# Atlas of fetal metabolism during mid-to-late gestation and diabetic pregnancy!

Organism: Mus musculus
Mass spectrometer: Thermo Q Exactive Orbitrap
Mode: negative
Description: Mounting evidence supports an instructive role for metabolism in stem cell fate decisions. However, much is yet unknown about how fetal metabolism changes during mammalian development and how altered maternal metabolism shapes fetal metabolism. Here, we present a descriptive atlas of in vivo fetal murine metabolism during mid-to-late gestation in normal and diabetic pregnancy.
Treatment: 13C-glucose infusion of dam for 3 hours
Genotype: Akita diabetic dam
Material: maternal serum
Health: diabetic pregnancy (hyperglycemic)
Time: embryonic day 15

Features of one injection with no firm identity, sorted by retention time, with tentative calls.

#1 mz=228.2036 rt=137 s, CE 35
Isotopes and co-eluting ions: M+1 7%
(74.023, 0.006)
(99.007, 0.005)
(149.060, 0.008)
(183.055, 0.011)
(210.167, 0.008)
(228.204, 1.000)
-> Ion formula probably C14H27O2-. The selected precursor is its M+1 isotope peak.

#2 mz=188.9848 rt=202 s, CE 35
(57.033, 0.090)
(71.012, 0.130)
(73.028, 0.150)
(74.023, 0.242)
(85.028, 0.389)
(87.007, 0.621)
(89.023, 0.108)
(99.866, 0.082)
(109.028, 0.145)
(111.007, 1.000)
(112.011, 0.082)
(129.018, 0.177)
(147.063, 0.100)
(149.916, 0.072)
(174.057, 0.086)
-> Ion formula probably C6H5O5S-. This spectrum alone may not be enough to confirm it. Much of the strong signal is not assigned to this ion.

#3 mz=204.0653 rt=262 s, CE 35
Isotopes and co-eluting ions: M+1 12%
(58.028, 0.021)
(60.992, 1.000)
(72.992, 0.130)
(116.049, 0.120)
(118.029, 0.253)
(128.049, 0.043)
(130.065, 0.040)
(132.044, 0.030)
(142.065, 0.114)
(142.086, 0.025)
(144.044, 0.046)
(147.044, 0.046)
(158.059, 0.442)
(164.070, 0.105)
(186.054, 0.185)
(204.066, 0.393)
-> Ion formula C11H10NO3-; adduct and structure open.

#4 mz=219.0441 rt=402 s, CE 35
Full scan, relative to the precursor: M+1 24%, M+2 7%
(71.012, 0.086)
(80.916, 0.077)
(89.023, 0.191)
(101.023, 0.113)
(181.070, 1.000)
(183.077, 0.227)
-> Ion formula probably C6H14ClO6-. The selected precursor is its M+2 isotope peak.

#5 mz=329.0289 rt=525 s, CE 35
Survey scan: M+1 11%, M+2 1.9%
(90.970, 0.056)
(99.970, 0.044)
(141.981, 0.038)
(185.970, 0.346)
(187.986, 0.075)
(188.023, 0.045)
(214.002, 1.000)
(216.018, 0.059)
(228.989, 0.043)
(231.028, 0.051) = C12H7O5- loss of C4H2O3
(237.018, 0.132)
(239.033, 0.042)
(241.050, 0.047) = C14H9O4- loss of C2O4
(243.029, 0.064) = C13H7O5- loss of C3H2O3
(255.029, 0.148)
(257.044, 0.184) = C14H9O5- loss of C2O3
(267.029, 0.143)
(283.024, 0.479)
(285.039, 0.057) = C15H9O6- loss of CO2
(301.034, 0.989) = C15H9O7- loss of CO
(311.019, 0.263)
(329.029, 0.117) = C16H9O8- precursor
-> Ion formula probably C16H9O8-. This spectrum alone may not be enough to confirm it. (p = 0.73)

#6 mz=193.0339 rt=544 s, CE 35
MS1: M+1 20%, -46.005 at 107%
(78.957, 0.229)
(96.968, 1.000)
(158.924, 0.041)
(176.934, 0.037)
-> Likely inorganic or metal-containing ion. (p = 0.80)

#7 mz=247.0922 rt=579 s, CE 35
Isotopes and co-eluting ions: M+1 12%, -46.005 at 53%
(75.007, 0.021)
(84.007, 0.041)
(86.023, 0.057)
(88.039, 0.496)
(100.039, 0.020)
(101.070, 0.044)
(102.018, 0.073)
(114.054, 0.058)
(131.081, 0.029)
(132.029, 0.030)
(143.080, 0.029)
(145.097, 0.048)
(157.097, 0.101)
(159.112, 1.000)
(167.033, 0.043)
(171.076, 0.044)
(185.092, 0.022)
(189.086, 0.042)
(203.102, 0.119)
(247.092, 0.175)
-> Ion formula C9H15N2O6-; adduct and structure open. Much of the strong signal is not assigned to this ion.

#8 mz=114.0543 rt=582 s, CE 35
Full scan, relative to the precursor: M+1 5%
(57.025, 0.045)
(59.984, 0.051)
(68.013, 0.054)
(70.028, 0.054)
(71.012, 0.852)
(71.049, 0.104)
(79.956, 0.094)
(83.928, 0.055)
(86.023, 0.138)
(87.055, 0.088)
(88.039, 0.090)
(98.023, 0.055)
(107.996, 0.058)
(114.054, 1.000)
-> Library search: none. No confident formula. Precursor loses C2H4 to 86.023, HNCO to 71.049.

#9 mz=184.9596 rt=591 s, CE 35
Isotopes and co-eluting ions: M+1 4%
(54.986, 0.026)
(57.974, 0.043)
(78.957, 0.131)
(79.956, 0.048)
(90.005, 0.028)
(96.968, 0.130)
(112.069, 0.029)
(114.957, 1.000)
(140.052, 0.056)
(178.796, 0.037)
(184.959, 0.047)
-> Likely inorganic or metal-containing ion. (p = 0.80)

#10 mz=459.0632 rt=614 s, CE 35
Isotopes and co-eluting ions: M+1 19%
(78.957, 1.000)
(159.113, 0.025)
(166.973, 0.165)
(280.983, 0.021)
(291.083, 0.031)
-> Likely inorganic or metal-containing ion. (p = 0.65)

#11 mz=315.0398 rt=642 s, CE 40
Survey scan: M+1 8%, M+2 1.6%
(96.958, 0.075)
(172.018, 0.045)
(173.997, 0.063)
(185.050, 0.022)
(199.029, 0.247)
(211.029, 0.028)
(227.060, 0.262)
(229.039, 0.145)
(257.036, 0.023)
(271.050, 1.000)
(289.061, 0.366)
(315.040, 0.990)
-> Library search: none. No confident formula. Precursor loses CO2 to 271.050, C3H2O3 to 229.039.

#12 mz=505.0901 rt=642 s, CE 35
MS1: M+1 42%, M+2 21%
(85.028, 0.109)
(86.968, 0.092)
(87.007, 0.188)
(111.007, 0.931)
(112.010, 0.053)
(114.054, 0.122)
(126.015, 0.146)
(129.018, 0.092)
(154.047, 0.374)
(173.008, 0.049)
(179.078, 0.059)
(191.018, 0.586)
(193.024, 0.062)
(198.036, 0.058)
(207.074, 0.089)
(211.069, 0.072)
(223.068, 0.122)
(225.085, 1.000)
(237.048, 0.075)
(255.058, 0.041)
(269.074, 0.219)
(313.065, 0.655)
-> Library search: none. Ranked ion formulas (unconfirmed): C28H17ClF3N2O2- (score 0.37, explains 97%).

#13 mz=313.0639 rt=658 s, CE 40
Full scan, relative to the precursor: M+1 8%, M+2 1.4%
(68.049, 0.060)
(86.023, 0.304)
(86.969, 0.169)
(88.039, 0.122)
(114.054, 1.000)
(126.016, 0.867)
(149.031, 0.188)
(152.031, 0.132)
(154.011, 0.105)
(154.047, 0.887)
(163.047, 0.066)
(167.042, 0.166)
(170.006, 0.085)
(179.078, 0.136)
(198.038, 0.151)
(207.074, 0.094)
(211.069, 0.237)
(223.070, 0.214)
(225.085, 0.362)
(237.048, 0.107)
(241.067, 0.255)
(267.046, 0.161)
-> Ion formula C10H14N2NaO8-; adduct and structure open. This ion alone may not settle the call.

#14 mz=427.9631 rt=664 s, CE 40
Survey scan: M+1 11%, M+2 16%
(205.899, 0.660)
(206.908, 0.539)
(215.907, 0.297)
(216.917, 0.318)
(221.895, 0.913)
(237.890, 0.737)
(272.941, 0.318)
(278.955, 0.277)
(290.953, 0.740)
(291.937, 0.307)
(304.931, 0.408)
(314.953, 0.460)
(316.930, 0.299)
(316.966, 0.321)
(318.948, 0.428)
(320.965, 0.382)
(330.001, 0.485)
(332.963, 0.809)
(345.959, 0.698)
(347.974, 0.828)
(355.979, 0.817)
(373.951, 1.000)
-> Likely inorganic or metal-containing ion. (p = 0.80)

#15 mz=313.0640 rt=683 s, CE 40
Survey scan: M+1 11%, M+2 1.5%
(86.023, 0.372) = CH5NNaO2-
(86.968, 0.187)
(88.039, 0.125)
(114.054, 0.932) = C3H9NNaO2- loss of C7H5NO6
(126.016, 1.000)
(149.031, 0.208)
(152.031, 0.145)
(154.011, 0.107)
(154.047, 0.857)
(163.048, 0.073) = C6H8N2NaO2- loss of C4H6O6
(167.042, 0.150)
(170.006, 0.074) = C4H5NNaO5- loss of C6H9NO3
(179.079, 0.190)
(198.037, 0.155) = C6H9NNaO5- loss of C4H5NO3
(207.074, 0.079) = C8H12N2NaO3- loss of C2H2O5
(209.054, 0.058) = C7H10N2NaO4- loss of C3H4O4
(211.068, 0.230) = C7H12N2NaO4- loss of C3H2O4
(223.069, 0.259) = C8H12N2NaO4- loss of C2H2O4
(225.084, 0.410) = C8H14N2NaO4- loss of C2O4
(237.048, 0.118) = C8H10N2NaO5- loss of C2H4O3
(241.067, 0.115) = C6H13N2O8- loss of C4HNa
(267.046, 0.091)
-> Ion formula C10H14N2NaO8-; adduct and structure open. This ion alone may not settle the call. (p = 0.91)

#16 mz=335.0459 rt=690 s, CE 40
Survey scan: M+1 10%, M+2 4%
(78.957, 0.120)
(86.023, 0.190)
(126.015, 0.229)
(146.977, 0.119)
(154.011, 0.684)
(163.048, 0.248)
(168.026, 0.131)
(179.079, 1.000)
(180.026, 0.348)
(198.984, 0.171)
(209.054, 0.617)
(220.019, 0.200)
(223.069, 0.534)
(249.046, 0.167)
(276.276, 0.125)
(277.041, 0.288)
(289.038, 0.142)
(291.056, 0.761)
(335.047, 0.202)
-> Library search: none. Ranked ion formulas (unconfirmed): C9H11N4O10- (score 0.60, explains 81%). If C9H11N4O10-: fragments: 291.056 C8H11N4O8-, 277.041 C7H9N4O8-, 249.046 C6H9N4O7-, 198.984 C2H3N2O9-, 180.026 C3H6N3O6-. Precursor loses CO2 to 291.056, C3H2O3 to 249.046.

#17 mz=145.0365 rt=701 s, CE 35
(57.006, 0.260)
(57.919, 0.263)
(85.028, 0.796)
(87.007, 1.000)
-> Ion formula probably C3H5N4O3-. (p = 0.51) The spectrum may be mixed.
Ranked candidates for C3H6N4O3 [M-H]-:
- Triuret, NC(=O)NC(=O)NC(N)=O (26%)
- none of these (74%)

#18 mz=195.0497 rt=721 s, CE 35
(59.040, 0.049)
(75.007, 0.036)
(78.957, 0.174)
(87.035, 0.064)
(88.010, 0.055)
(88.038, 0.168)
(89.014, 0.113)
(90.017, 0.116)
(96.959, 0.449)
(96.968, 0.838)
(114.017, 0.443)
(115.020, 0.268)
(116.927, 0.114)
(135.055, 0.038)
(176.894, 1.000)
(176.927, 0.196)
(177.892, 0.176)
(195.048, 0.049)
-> Ion formula probably C6H11O7-. This spectrum alone may not be enough to confirm it. The spectrum may be mixed.

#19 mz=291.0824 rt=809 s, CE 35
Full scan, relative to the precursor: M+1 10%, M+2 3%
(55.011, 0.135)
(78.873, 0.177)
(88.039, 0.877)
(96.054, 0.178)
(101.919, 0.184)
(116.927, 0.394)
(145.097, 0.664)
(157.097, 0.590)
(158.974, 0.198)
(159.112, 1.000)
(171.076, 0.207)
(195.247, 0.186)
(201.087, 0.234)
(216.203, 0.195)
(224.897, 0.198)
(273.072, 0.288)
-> Ion formula C10H15N2O8-; adduct and structure open.

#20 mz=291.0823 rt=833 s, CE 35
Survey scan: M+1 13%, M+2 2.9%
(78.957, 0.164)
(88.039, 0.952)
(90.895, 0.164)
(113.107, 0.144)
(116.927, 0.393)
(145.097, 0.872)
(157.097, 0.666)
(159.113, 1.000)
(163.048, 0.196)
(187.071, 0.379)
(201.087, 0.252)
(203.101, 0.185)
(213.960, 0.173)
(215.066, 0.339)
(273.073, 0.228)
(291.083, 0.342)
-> [M-H]- of C10H16N2O8: EDTA, O=C(O)CN(CCN(CC(=O)O)CC(=O)O)CC(=O)O, or an isomer much like it.

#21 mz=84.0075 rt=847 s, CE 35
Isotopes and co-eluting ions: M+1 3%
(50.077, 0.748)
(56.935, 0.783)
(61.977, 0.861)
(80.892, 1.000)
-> Likely inorganic or metal-containing ion. (p = 0.65)

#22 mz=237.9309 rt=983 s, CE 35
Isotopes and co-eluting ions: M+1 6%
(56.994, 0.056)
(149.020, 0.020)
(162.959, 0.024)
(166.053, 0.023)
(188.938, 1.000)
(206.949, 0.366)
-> Likely inorganic or metal-containing ion. (p = 0.80)
